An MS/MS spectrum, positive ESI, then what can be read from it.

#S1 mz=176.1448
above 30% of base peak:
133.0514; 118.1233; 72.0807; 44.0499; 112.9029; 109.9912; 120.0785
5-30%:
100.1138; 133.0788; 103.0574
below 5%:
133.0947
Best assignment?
Low-mass fragments fit 72.0807 C4H10N+, 44.0499 C2H6N+.

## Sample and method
Organism or sample type: Homo sapiens
Acquired on: 6545 Q-TOF LC/MS
Dataset: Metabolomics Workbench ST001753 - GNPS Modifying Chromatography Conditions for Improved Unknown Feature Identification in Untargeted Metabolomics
Keywords: GNPS
Accession: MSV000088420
